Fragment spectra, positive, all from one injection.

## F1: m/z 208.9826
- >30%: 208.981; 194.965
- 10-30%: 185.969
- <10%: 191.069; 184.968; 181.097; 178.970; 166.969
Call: Likely inorganic or metal-containing ion. (p = 0.80). Observed at 47 s.

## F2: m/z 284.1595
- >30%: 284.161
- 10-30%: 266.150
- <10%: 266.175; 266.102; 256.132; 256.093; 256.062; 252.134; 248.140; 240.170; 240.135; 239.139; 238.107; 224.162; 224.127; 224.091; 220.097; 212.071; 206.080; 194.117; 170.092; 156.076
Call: Precursor loses CO2 to 240.170. Small ions: 170.092 C7H12N3O2+, 156.076 C6H10N3O2+. Observed at 189 s.

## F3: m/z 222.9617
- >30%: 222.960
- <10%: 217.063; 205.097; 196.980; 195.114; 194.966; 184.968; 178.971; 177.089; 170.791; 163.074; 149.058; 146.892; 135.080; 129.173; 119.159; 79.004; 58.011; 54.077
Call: Precursor loses CO to 194.966, CO2 to 178.971. Observed at 50 s.

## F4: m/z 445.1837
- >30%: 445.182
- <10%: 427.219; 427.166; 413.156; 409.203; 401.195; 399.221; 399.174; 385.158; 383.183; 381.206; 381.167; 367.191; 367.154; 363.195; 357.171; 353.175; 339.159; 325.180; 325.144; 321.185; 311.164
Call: Best ion formula, uncertain: C24H29O8+. Another ion of the same compound would help confirm this. Observed at 395 s.

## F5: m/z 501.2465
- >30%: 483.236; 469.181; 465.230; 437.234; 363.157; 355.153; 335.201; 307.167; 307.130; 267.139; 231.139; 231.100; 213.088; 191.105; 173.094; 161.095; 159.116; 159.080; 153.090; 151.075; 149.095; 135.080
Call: Best ion formula, uncertain: C28H37O8+. (p = 0.88). Observed at 465 s.
Fragment ions: m/z 483.236 C28H35O7+ loss of H2O; m/z 355.153 C21H23O5+; m/z 307.167 C21H23O2+; m/z 231.100 C14H15O3+; m/z 191.105 C12H15O2+; m/z 173.094 C12H13O+; m/z 161.095 C11H13O+; m/z 159.116 C12H15+; m/z 159.080 C11H11O+; m/z 153.090 C9H13O2+; m/z 151.075 C9H11O2+; m/z 149.095 C10H13O+; m/z 135.080 C9H11O+

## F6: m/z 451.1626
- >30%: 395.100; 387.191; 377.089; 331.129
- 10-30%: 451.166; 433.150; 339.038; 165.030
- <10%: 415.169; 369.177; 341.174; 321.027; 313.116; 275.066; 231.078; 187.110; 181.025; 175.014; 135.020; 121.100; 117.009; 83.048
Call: Precursor loses H2O to 433.150, C4H8 to 395.100. Small ions: 83.048 C5H7O+. Observed at 464 s.

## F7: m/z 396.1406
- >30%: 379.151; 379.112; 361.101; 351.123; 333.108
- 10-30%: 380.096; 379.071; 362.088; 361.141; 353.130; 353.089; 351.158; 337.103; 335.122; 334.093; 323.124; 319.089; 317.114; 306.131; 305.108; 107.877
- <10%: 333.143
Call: Precursor loses NH3 to 379.112. Observed at 63 s.

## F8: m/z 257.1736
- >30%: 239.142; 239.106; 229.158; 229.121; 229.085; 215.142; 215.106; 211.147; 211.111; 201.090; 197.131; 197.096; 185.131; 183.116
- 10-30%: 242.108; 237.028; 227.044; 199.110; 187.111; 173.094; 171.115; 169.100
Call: Best ion formula, uncertain: C14H25O4+. This spectrum alone may not be enough to confirm it. Observed at 458 s.

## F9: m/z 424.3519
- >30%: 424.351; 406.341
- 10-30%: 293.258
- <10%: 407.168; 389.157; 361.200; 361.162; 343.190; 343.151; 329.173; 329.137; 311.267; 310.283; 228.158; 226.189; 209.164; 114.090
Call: Ion C24H46N3O3+, likely [M+H]+ of C24H45N3O3; structure open. (p = 0.71). Observed at 403 s.
Fragment ions: m/z 424.351 C24H46N3O3+ precursor; m/z 406.341 C24H44N3O2+ loss of H2O; m/z 311.267 C18H35N2O2+; m/z 293.258 C18H33N2O+; m/z 209.164 C12H21N2O+

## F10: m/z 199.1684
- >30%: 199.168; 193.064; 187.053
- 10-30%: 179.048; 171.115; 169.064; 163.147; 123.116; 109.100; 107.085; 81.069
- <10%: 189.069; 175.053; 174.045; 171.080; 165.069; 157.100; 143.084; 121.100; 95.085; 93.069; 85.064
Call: Best ion formula, uncertain: C12H23O2+. This spectrum alone may not be enough to confirm it. Observed at 474 s.

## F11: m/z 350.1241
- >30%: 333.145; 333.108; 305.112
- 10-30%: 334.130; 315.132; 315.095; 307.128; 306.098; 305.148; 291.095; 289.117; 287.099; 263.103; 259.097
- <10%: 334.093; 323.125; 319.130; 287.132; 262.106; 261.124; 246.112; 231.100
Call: Likely metal adduct ion. (p = 0.58). Observed at 91 s.

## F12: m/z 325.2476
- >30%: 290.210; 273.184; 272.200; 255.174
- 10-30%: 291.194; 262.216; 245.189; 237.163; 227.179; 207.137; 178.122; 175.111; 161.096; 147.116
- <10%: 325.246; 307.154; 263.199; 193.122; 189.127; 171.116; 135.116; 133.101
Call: Best ion formula, uncertain: C18H33N2O3+. This spectrum alone may not be enough to confirm it. Observed at 369 s.

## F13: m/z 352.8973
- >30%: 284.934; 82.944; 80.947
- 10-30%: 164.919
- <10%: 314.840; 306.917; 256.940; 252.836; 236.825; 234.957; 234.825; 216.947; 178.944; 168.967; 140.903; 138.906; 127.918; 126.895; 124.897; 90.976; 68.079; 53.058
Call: Likely inorganic or metal-containing ion. (p = 0.80). Observed at 36 s.

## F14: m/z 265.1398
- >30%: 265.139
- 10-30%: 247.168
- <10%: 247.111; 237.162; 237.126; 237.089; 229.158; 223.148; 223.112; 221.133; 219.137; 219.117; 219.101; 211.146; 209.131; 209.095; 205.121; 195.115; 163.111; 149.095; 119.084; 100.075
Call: Small ions: 100.075 C5H10NO+. Observed at 475 s.

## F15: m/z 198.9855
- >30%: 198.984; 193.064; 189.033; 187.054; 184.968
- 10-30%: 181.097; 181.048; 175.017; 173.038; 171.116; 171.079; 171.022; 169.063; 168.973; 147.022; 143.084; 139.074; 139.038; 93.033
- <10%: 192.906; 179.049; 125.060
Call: No annotation. Observed at 50 s.

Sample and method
Source given for the study: environmental samples
MS platform: Q Exactive
Material: deep seawater dissolved organic matter
Setting: California Current Ecosystem, deep water (>500 m)
Title: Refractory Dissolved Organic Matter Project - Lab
